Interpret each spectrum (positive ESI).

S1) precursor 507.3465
57.070 11 C4H9+
67.055 4 C5H7+
69.070 11 C5H9+
81.070 42 C6H9+
95.085 48 C7H11+
109.101 7 C8H13+
137.132 34 C10H17+
205.049 3
229.086 5 C14H13O3+
247.096 100 C14H15O4+
371.222 14 C23H31O4+
507.346 4 C33H47O4+ (precursor)
Interpretation: Tentative composition C33H47O4+. (p = 0.62). tR 544 s.

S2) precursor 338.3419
55.055 17 C4H7+
57.070 39 C4H9+
69.070 55 C5H9+
71.086 30 C5H11+
81.070 31 C6H9+
83.086 63 C6H11+
85.101 18 C6H13+
95.085 33 C7H11+
97.101 58 C7H13+
109.101 26 C8H13+
111.117 25 C8H15+
114.091 21 C6H12NO+
121.101 21
135.117 24
149.133 20 C11H17+
303.304 31 C22H39+
321.315 37 C22H41O+
338.342 100 C22H44NO+ (precursor)
Interpretation: C22H44NO+; most likely C22H43NO as [M+H]+. No structure assigned. (p = 0.95). tR 550 s.

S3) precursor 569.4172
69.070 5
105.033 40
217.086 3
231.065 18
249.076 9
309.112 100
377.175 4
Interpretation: Candidate ion formulas, none certain: C29H62O8P+ (score 0.59, explains 92%); C34H58NaO5+ (score 0.10, explains 92%). If right, neutral C29H61O8P, [M+H]+. Under C29H62O8P+: assigned ions: 105.033 C7H5O+, 69.070 C5H9+. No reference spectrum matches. tR 552 s.

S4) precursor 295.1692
90.977 27
91.054 9 C7H7+
95.085 8 C7H11+
119.085 9 C9H11+
145.101 11
157.101 8 C12H13+
158.964 10
159.117 9
169.101 9 C13H13+
179.086 9 C14H11+
193.102 8
197.096 9 C14H13O+
207.117 11 C16H15+
211.112 8 C15H15O+
249.164 12 C19H21+
267.175 12 C19H23O+
277.159 18 C20H21O+
295.169 100 C20H23O2+ (precursor)
Interpretation: Composition C20H23O2+; not identified further. (p = 0.98). tR 552 s.

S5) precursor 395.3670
55.054 23 C4H7+
67.055 25 C5H7+
69.070 64 C5H9+
81.070 49 C6H9+
83.086 65 C6H11+
95.085 100 C7H11+
97.101 40 C7H13+
109.101 71 C8H13+
111.117 31 C8H15+
121.101 32
123.117 50 C9H15+
125.133 22 C9H17+
135.117 24
137.132 30 C10H17+
149.133 32 C11H17+
151.148 25 C11H19+
192.937 22
345.350 22
Interpretation: Tentative composition C29H47+. (p = 0.84). tR 553 s.

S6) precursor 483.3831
69.070 20 C5H9+
81.070 18 C6H9+
95.086 22 C7H11+
107.085 18 C8H11+
109.101 20 C8H13+
119.086 11 C9H11+
121.102 9
123.116 9 C9H15+
135.080 9 C9H11O+
135.116 11
137.132 9 C10H17+
149.097 9 C10H13O+
149.132 13 C11H17+
163.148 12 C12H19+
191.178 9 C14H23+
397.654 9
442.155 9
483.383 100 C32H51O3+ (precursor)
Interpretation: C32H51O3+; most likely C32H50O3 as [M+H]+. No structure assigned. (p = 0.89). tR 557 s.
Ranked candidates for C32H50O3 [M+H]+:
- CC(=O)OC1CCC2(C)C(CCC3(C)C2C(=O)C=C2C4CC(C)(C)CCC4(C)CCC23C)C1(C)C: 0.08
- CC(=O)OCC12CCC3C(C)(CCC4(C)C5CC(C)(C)CCC5(C)CCC34C)C1C(=O)C=CC2C: 0.07
- CC(=O)OC1CCC2(C)C3CCC4(C)C5CCC(C(C)C)C5(C)CCC4(C)C3=CC(=O)C2C1(C)C: 0.05
- CC(=O)OC1CCC2(C)C3=CCC4(C)C5CC(C)(C)CCC5(C)CCC4(C)C3C(=O)CC2C1(C)C: 0.04
- none of these: 0.76

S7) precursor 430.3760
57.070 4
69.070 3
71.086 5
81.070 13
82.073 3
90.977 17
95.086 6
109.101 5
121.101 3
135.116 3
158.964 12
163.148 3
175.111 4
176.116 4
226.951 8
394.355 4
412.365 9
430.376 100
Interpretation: Composition C29H49O2+; not identified further. The selected precursor is its M+1 isotope peak. tR 559 s.

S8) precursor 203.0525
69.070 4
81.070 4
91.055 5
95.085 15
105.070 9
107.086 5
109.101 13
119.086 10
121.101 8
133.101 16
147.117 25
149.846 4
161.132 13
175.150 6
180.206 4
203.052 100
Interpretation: Fragments with one fitting formula: 105.070 C8H9+, 91.055 C7H7+. Often a marker: 91.055 (benzyl or tropylium); isomers are possible. No formula scored well. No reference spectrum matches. tR 560 s.

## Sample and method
Source given for the study: environmental samples
Instrument: Q Exactive
Method: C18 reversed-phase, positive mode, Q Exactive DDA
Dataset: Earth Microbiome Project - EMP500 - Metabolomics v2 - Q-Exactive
